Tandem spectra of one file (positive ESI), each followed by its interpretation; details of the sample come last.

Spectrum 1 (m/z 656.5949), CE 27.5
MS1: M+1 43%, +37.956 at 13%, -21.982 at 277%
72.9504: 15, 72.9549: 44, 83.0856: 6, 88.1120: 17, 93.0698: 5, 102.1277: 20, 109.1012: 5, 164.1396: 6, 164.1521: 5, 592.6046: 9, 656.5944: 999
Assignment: Ion formula C41H79NNaO3+; adduct and structure open. This ion alone may not settle the call. Retention 1310 s.

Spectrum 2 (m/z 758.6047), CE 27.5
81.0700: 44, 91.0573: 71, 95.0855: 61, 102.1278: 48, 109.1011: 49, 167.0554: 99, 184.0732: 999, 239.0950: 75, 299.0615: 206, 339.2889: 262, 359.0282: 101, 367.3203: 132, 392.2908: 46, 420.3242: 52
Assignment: Tentative composition C43H85NO7P+. The spectrum may be mixed. Retention 1304 s.

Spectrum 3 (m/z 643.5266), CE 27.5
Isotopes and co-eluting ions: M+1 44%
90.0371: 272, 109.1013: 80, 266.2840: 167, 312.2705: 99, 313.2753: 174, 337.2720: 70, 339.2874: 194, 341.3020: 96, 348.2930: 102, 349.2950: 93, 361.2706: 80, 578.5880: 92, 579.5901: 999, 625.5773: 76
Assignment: Ion formula C39H72NaO5+; adduct and structure open. A better scan would help confirm this. Retention 1303 s.

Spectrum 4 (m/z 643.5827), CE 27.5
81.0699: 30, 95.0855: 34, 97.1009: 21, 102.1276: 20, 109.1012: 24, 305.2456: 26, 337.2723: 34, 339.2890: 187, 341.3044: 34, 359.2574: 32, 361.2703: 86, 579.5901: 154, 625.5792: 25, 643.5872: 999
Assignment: By mass alone: 109.1012 C8H13+, 102.1276 C6H16N+, 97.1009 C7H13+, 95.0855 C7H11+, 81.0699 C6H9+. The spectrum may be mixed. Retention 1307 s.

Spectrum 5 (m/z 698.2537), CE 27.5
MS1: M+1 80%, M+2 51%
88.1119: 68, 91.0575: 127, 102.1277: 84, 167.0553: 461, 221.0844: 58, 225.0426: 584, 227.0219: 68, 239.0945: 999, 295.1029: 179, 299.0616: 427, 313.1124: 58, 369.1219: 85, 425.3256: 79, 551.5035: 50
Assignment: Likely siloxane background ion. Estimated probability 0.95. Retention 1306 s.

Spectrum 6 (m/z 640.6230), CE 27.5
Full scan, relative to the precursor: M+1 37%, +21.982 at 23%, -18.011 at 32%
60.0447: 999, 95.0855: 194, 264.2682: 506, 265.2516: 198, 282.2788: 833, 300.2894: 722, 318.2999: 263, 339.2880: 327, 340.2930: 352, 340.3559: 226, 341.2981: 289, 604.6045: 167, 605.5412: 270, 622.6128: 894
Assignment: A weak lead: Cer 40:0;O3, C40H81NO4, [M+H]+. Estimated probability 0.60. Retention 1310 s.

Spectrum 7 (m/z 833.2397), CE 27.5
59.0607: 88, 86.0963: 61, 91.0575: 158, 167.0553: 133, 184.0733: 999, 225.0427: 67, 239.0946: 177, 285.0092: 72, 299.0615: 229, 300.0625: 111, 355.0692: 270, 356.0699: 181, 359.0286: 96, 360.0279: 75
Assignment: By mass alone: 86.0963 C5H12N+, 59.0607 C2H7N2+. Retention 1308 s.

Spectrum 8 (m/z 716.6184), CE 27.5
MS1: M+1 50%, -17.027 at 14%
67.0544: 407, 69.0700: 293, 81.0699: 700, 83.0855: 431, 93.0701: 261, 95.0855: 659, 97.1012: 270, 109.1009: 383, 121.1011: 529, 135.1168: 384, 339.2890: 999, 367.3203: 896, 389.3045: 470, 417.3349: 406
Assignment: Ion C45H82NO5+, likely [M+NH4]+ of C45H78O5; structure open. Likely class: Glycerolipids. Estimated probability 0.97. Retention 1308 s.

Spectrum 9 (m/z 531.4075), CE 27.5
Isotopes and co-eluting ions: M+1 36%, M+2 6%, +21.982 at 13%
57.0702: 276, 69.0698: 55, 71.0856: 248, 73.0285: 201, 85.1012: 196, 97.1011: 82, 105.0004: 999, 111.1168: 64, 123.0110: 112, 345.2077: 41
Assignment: Likely CCCCCCCCCCCCOC(=O)CCSCCC(=O)OCCCCCCC(O)CCCCC or a close isomer (C30H58O5S, [M+H]+). Likely class: Carboxylic acids and derivatives. Estimated probability 0.87. Retention 1318 s.
Ranked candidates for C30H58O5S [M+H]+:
Didodecyl 3,3'-sulphinylbispropionate, CCCCCCCCCCCCOC(=O)CC[S+]([O-])CCC(=O)OCCCCCCCCCCCC, p=30%
CCCCCCCCCCCCOC(=O)CCSCCC(=O)OCCCCCCC(O)CCCCC, p=5%
CCCCCCCCCCCCOC(=O)CCSCC(O)C(=O)OCCCCCCCCCCCC, p=4%
CC(C)CCCCCCCCCOC(=O)CC[S+]([O-])CCC(=O)OCCCCCCCCCC(C)C (in silico), p=3%
CCCCCCCCCCCCOC(=O)CCSCCC(=O)OCCCCCCCCCCCCO (in silico), p=3%
not listed, p=55%

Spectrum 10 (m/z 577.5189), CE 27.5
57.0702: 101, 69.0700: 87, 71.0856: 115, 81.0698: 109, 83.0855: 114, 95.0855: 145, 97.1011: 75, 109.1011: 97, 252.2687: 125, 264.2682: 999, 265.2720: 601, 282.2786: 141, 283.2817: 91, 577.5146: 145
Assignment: Tentative composition C37H69O4+. This spectrum alone may not be enough to confirm it. Some main peaks are unassigned, so the spectrum may be mixed. The spectrum may be mixed. Retention 1310 s.

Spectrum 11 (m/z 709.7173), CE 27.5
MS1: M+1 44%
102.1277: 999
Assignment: Tentative formulas, best first: C45H93N2O3+ (score 0.90, explains 100%). If right, neutral C45H92N2O3, [M+H]+. By mass alone: 102.1277 C6H16N+. Retention 1317 s.

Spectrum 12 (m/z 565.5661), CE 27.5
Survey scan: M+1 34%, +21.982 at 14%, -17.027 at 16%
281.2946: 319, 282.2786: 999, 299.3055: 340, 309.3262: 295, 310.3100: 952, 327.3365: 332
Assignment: Likely N-[2-(hexadecanoylamino)ethyl]octadecanamide, CCCCCCCCCCCCCCCCCC(=O)NCCNC(=O)CCCCCCCCCCCCCCC or a close isomer (C36H72N2O2, [M+H]+). Likely class: Fatty Acyls. Estimated probability 0.73. Retention 1305 s.
Ranked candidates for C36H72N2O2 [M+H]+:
N-[2-(hexadecanoylamino)ethyl]octadecanamide, CCCCCCCCCCCCCCCCCC(=O)NCCNC(=O)CCCCCCCCCCCCCCC, p=73%
not listed, p=27%

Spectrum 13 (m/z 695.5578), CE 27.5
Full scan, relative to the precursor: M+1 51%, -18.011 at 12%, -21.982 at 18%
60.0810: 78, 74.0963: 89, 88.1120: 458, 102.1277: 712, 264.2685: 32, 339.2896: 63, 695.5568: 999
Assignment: Ion formula C43H76NaO5+; adduct and structure open. This ion alone may not settle the call. Some main peaks are unassigned, so the spectrum may be mixed. Retention 1307 s.

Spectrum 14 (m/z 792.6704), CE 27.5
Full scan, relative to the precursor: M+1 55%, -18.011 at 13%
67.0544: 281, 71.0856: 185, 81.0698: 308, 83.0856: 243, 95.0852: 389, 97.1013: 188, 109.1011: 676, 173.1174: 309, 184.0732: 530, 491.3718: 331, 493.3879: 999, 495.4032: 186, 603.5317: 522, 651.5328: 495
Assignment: By mass alone: 173.1174 C9H17O3+, 109.1011 C8H13+, 95.0852 C7H11+, 81.0698 C6H9+, 67.0544 C5H7+. Retention 1317 s.

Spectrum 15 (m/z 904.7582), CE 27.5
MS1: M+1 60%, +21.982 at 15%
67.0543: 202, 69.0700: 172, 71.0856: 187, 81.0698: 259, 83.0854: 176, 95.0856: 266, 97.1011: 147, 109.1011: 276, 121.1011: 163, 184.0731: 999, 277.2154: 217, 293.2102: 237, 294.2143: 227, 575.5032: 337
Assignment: By mass alone: 109.1011 C8H13+, 95.0856 C7H11+, 81.0698 C6H9+, 71.0856 C5H11+, 67.0543 C5H7+. Retention 1314 s.

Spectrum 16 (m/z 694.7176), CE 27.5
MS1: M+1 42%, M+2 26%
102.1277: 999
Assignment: Tentative formulas, best first: C44H92N3O2+ (score 0.15, explains 72%). By mass alone: 102.1277 C6H16N+. Retention 1329 s.

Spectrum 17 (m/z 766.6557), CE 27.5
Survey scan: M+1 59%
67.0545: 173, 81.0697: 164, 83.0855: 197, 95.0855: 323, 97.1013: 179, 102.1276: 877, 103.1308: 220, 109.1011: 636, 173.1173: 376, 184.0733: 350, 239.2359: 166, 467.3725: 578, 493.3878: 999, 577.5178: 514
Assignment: By mass alone: 173.1173 C9H17O3+, 109.1011 C8H13+, 102.1276 C6H16N+, 95.0855 C7H11+, 83.0855 C6H11+. Retention 1315 s.

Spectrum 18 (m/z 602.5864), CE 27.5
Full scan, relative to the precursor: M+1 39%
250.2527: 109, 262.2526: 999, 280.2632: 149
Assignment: A weak lead: Cer 40:2;O2, C40H77NO3, [M+H-H2O]+. Estimated probability 0.67. Retention 1307 s.

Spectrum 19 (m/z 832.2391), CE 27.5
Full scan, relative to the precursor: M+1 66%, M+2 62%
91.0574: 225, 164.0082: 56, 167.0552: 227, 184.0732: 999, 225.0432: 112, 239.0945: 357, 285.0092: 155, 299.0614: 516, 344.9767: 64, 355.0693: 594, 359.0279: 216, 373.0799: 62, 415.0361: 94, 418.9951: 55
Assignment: Likely siloxane background ion. Estimated probability 0.95. Retention 1308 s.

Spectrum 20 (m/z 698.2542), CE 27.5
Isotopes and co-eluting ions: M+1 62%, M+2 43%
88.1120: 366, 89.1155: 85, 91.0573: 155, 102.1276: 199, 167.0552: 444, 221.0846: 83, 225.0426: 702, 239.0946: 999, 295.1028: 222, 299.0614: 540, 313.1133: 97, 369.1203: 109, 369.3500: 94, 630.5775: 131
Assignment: Likely siloxane background ion. Estimated probability 0.95. Retention 1317 s.

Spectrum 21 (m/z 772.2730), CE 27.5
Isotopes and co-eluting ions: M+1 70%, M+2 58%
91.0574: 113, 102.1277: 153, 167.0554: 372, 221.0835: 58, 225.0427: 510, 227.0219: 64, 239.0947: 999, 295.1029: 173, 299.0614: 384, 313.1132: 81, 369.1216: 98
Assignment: Likely siloxane background ion. Estimated probability 0.95. Retention 1325 s.

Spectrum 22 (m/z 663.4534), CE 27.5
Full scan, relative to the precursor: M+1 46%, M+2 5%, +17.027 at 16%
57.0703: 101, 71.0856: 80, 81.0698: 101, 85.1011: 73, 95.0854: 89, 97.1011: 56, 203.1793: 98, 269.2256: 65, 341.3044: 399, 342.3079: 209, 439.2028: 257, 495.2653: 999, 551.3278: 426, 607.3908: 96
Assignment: [M+H]+ of C42H63O4P; best candidate, uncertain: Tris(2,4-di-tert-butylphenyl)phosphate, CC(C)(C)c1ccc(OP(=O)(Oc2ccc(C(C)(C)C)cc2C(C)(C)C)Oc2ccc(C(C)(C)C)cc2C(C)(C)C)c(C(C)(C)C)c1. Estimated probability 0.55. Retention 1302 s.
Ranked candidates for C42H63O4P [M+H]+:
Tris(2,4-di-tert-butylphenyl)phosphate, CC(C)(C)c1ccc(OP(=O)(Oc2ccc(C(C)(C)C)cc2C(C)(C)C)Oc2ccc(C(C)(C)C)cc2C(C)(C)C)c(C(C)(C)C)c1, p=55%
tris(3,5-ditert-butylphenyl) phosphate, CC(C)(C)c1cc(OP(=O)(Oc2cc(C(C)(C)C)cc(C(C)(C)C)c2)Oc2cc(C(C)(C)C)cc(C(C)(C)C)c2)cc(C(C)(C)C)c1, p=10%
tris(3,4-ditert-butylphenyl) phosphate, CC(C)(C)c1ccc(OP(=O)(Oc2ccc(C(C)(C)C)c(C(C)(C)C)c2)Oc2ccc(C(C)(C)C)c(C(C)(C)C)c2)cc1C(C)(C)C, p=5%
tris(2,5-ditert-butylphenyl) phosphate, CC(C)(C)c1ccc(C(C)(C)C)c(OP(=O)(Oc2cc(C(C)(C)C)ccc2C(C)(C)C)Oc2cc(C(C)(C)C)ccc2C(C)(C)C)c1, p=5%
not listed, p=25%

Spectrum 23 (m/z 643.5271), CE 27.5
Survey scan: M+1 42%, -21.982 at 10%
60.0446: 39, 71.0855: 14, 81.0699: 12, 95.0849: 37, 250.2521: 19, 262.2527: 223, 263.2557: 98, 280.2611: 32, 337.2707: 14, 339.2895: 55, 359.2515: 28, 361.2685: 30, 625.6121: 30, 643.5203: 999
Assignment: By mass alone: 95.0849 C7H11+, 81.0699 C6H9+, 71.0855 C5H11+, 60.0446 C2H6NO+. Retention 1315 s.

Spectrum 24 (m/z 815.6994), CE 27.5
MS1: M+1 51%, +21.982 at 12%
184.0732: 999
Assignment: Ion C47H96N2O6P+, likely [M+H]+ of C47H95N2O6P; structure open. Estimated probability 0.88. Retention 1310 s.

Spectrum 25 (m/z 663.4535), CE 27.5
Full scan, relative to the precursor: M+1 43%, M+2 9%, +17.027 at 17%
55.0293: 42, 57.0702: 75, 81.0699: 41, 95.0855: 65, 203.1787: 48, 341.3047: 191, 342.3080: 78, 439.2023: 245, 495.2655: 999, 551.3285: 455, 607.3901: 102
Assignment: Likely Tris(2,4-di-tert-butylphenyl)phosphate, CC(C)(C)c1ccc(OP(=O)(Oc2ccc(C(C)(C)C)cc2C(C)(C)C)Oc2ccc(C(C)(C)C)cc2C(C)(C)C)c(C(C)(C)C)c1 or a close isomer (C42H63O4P, [M+H]+). Estimated probability 0.71. Retention 1325 s.
Ranked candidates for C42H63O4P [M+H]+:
Tris(2,4-di-tert-butylphenyl)phosphate, CC(C)(C)c1ccc(OP(=O)(Oc2ccc(C(C)(C)C)cc2C(C)(C)C)Oc2ccc(C(C)(C)C)cc2C(C)(C)C)c(C(C)(C)C)c1, p=38%
tris(3,5-ditert-butylphenyl) phosphate, CC(C)(C)c1cc(OP(=O)(Oc2cc(C(C)(C)C)cc(C(C)(C)C)c2)Oc2cc(C(C)(C)C)cc(C(C)(C)C)c2)cc(C(C)(C)C)c1, p=4%
not listed, p=58%

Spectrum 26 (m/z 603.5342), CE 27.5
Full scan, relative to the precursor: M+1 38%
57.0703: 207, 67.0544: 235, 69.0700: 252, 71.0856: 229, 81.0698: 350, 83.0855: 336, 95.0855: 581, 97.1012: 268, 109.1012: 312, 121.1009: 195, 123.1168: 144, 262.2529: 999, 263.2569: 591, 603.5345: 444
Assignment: By mass alone: 109.1012 C8H13+, 97.1012 C7H13+, 95.0855 C7H11+, 83.0855 C6H11+, 81.0698 C6H9+. Retention 1323 s.

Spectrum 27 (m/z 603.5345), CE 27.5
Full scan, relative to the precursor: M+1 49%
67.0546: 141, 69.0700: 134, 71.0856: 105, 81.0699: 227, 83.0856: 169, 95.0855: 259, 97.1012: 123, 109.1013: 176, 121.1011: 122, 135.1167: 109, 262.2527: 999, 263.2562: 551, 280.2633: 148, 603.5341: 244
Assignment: Tentative composition C39H71O4+. This spectrum alone may not be enough to confirm it. Retention 1311 s.

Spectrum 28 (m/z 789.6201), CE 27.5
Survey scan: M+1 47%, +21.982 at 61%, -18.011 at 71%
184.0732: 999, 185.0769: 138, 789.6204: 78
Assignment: [M+H]+ of PC 36:1, C44H86NO8P. The selected precursor is its M+1 isotope peak. Estimated probability 0.90. Retention 1310 s.

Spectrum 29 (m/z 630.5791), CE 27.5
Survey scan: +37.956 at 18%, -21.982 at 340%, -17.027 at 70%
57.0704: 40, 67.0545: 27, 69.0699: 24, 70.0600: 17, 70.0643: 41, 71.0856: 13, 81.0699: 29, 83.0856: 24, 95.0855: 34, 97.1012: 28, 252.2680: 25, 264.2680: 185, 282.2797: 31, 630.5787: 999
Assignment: A weak lead: Cer 39:1;O2, C39H77NO3, [M+Na]+. This ion alone may not settle the call. Estimated probability 0.53. Retention 1323 s.

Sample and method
Mass spectrometer: Thermo Q Exactive Orbitrap
Study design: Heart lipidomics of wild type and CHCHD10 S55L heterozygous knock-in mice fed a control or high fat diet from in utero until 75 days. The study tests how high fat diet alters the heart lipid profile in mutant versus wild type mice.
This injection: method: positive mode; run type: pooled QC; treatment: High Fat Diet; genotype: WT; chromatography: Reversed phase; Imtakt Cadenza CD-C18 (150 x 2.1mm, 3um)
Study: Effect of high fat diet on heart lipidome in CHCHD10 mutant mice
